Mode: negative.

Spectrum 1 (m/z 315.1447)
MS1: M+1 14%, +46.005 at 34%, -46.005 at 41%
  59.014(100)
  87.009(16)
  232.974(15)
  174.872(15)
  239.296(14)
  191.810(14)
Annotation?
Best ion formula, uncertain: C15H23O7-. Observed at 0.5 min. CE 30.
Peak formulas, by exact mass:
59.014 C2H3O2-
87.009 C3H3O3-

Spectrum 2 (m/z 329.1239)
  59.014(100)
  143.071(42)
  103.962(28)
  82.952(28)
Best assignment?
Best ion formula, uncertain: C15H21O8-. The spectrum may be mixed. Observed at 0.5 min. CE 30.
Peak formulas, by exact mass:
59.014 C2H3O2-
143.071 C7H11O3-

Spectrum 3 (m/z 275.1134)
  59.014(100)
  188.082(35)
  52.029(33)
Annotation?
Best ion formula, uncertain: C12H19O7-. The spectrum may be mixed. Observed at 0.5 min. CE 30.
Peak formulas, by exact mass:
59.014 C2H3O2-

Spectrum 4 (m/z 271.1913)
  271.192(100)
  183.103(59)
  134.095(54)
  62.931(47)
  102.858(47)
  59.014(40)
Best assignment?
Best ion formula, uncertain: C15H27O4-. The spectrum may be mixed. Observed at 0.5 min. CE 30.
Peak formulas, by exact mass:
59.014 C2H3O2-
183.103 C10H15O3- loss of C5H12O
271.192 precursor

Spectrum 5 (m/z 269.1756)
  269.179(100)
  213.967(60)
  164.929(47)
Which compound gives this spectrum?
The ion is C15H25O4-. A better scan would help confirm this. The spectrum may be mixed. Observed at 0.5 min. CE 30.

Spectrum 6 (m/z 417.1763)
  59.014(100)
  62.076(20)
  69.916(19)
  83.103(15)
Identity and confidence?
Best ion formula, uncertain: C19H29O10-. The spectrum may be mixed. Observed at 0.5 min. CE 30.
Peak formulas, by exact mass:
59.014 C2H3O2-

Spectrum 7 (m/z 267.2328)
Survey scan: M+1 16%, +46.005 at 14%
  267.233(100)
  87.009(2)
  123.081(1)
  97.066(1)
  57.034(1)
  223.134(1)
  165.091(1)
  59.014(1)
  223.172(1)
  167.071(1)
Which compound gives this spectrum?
Ion C17H31O2-, likely [M-H]- of C17H32O2; structure open. Observed at 0.5 min. CE 30.

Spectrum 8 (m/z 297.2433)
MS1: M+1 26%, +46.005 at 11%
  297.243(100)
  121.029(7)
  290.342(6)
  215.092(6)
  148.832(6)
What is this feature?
The ion is C18H33O3-. A better scan would help confirm this. Observed at 0.5 min. CE 30.

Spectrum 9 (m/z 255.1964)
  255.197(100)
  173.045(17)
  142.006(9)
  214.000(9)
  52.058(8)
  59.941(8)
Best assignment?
Best ion formula, uncertain: C15H27O3-. A better scan would help confirm this. The spectrum may be mixed. Observed at 0.5 min. CE 30.

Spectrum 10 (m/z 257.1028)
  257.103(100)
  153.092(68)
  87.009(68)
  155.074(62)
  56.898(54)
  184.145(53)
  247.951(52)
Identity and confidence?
Best ion formula, uncertain: C12H17O6-. The spectrum may be mixed. Observed at 0.5 min. CE 30.

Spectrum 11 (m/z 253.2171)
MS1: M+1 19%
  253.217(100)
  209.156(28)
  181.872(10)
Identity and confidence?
The ion is C16H29O2-. A better scan would help confirm this. Observed at 0.5 min. CE 30.
Peak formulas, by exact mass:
209.156 C13H21O2- loss of C3H8
253.217 precursor

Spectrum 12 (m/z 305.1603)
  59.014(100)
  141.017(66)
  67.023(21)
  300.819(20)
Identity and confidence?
Best ion formula, uncertain: C14H25O7-. A better scan would help confirm this. The spectrum may be mixed. Observed at 0.5 min. CE 30.

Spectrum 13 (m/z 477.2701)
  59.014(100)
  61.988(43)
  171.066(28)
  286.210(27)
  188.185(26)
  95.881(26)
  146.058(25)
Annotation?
Best ion formula, uncertain: C23H41O10-. This ion alone may not settle the call. The spectrum may be mixed. Observed at 0.5 min. CE 30.
Peak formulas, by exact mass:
59.014 C2H3O2-
171.066 C8H11O4-

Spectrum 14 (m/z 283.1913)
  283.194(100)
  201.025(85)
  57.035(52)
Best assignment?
The ion is C16H27O4-. A better scan would help confirm this. The spectrum may be mixed. Observed at 0.5 min. CE 30.

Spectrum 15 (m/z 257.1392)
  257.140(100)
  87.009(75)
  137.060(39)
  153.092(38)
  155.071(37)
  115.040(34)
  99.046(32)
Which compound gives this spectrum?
Best ion formula, uncertain: C13H21O5-. The spectrum may be mixed. Observed at 0.5 min. CE 30.
Peak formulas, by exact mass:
87.009 C3H3O3-
99.046 C5H7O2-
115.040 C5H7O3-
137.060 C8H9O2-
153.092 C9H13O2-
155.071 C8H11O3-
257.140 precursor

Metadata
Organism: Caenorhabditis elegans
Instrument: Thermo Orbitrap ID-X Tribrid
Preparation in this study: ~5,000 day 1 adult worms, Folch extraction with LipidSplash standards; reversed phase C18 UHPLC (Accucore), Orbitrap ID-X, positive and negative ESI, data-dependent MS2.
Method: negative mode lipidomics, C18
Time: day 1 adult
Material: whole worms (day 1 adults)
Medium: NGM plates with OP50, 51 mM NaCl
Genotype: wild type
Title: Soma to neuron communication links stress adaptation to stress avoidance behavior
